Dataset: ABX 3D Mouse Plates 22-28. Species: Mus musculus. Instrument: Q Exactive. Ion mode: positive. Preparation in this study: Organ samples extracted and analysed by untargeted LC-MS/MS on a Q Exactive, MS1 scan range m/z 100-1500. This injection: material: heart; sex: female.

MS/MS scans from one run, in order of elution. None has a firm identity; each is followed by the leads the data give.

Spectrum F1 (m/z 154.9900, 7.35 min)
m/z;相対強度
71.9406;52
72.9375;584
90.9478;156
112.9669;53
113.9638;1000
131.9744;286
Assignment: Reads as inorganic or metal-containing ion.

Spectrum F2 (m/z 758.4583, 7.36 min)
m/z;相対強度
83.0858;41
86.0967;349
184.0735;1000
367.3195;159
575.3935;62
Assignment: [M+NH4]+ of C35H61N6O9P; probably CCCCCCCCCCCCCC=CC(O)C(COP(=O)([O-])OCC[N+](C)(C)C)NC(=O)CCCCCNc1ccc([N+](=O)[O-])c2nonc12 or a near isomer.
Possible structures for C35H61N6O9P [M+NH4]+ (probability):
- CCCCCCCCCCCCCC=CC(O)C(COP(=O)([O-])OCC[N+](C)(C)C)NC(=O)CCCCCNc1ccc([N+](=O)[O-])c2nonc12: 0.82
- other: 0.18
Annotated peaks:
- 184.0735 C5H15NO4P+
- 86.0967 C5H12N+
- 83.0858 C6H11+

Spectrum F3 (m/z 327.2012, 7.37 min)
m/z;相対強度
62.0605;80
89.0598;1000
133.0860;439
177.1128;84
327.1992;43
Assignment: Tentatively heptaethylene glycol, OCCOCCOCCOCCOCCOCCOCCO (C14H30O8, [M+H]+).
Possible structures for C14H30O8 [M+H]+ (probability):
- heptaethylene glycol, OCCOCCOCCOCCOCCOCCOCCO: 0.60
- other: 0.40
Annotated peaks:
- 327.1992 precursor
- 177.1128 C8H17O4+ (loss of C6H14O4)
- 133.0860 C6H13O3+ (loss of C8H18O5)
- 89.0598 C4H9O2+

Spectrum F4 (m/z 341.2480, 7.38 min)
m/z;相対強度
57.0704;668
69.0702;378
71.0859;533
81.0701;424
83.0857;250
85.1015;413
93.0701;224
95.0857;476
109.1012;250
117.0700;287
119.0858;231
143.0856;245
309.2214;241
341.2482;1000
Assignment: Ion formula probably C23H33O2+.
Annotated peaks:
- 341.2482 precursor
- 309.2214 C22H29O+ (loss of CH4O)
- 143.0856 C11H11+ (loss of C12H22O2)
- 119.0858 C9H11+
- 117.0700 C9H9+
- 109.1012 C8H13+
- 95.0857 C7H11+
- 93.0701 C7H9+
- 85.1015 C6H13+
- 83.0857 C6H11+
- 81.0701 C6H9+
- 71.0859 C5H11+
- 69.0702 C5H9+
- 57.0704 C4H9+

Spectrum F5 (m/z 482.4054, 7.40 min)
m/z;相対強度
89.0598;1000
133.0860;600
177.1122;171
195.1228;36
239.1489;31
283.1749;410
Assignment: Ion C25H56NO7+, likely [M+NH4]+ of C25H52O7; structure open.
Possible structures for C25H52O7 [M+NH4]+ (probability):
- CCCCCCCCCCCCCOCCOCCOCCOCCOCCOCCO: 0.27
- CCCCCCCCCCCC(C)OCCOCCOCCOCCOCCOCCO (in silico): 0.08
- other: 0.65
Annotated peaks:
- 283.1749 C12H27O7+ (loss of C13H29N)

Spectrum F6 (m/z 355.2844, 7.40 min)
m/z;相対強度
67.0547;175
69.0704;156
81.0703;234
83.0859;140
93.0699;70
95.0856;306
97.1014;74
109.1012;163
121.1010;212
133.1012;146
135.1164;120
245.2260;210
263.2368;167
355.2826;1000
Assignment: Ion C21H39O4+, likely [M+H]+ of C21H38O4; structure open.
Annotated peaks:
- 355.2826 precursor
- 263.2368 C18H31O+ (loss of C3H8O3)
- 245.2260 C18H29+ (loss of C3H10O4)
- 135.1164 C10H15+
- 133.1012 C10H13+
- 121.1010 C9H13+
- 109.1012 C8H13+
- 97.1014 C7H13+
- 95.0856 C7H11+
- 93.0699 C7H9+
- 83.0859 C6H11+
- 81.0703 C6H9+
- 69.0704 C5H9+
- 67.0547 C5H7+

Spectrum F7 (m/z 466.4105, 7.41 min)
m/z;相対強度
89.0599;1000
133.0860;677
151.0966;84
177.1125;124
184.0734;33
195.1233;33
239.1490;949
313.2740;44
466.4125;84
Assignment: Ion C25H56NO6+, likely [M+NH4]+ of C25H52O6; structure open.
Possible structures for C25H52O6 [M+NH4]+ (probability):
- CCCCCCCCCCCCCCCOCCOCCOCCOCCOCCO: 0.29
- CCCCCCCCCCCCCC(C)OCCOCCOCCOCCOCCO (in silico): 0.06
- other: 0.65
Annotated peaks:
- 466.4125 precursor
- 239.1490 C10H23O6+
- 151.0966 C6H15O4+

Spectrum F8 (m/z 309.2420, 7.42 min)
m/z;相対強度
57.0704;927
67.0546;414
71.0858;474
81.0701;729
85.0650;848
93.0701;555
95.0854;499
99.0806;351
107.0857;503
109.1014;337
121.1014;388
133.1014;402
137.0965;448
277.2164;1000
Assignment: Tentatively the lipid FA 18:3;O methyl ester (C19H32O3, [M+H]+).
Annotated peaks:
- 277.2164 C18H29O2+ (loss of CH4O)
- 137.0965 C9H13O+ (loss of C10H20O2)
- 133.1014 C10H13+ (loss of C9H20O3)
- 121.1014 C9H13+ (loss of C10H20O3)
- 109.1014 C8H13+
- 107.0857 C8H11+
- 99.0806 C6H11O+
- 95.0854 C7H11+
- 93.0701 C7H9+
- 85.0650 C5H9O+
- 81.0701 C6H9+
- 71.0858 C5H11+
- 67.0546 C5H7+
- 57.0704 C4H9+
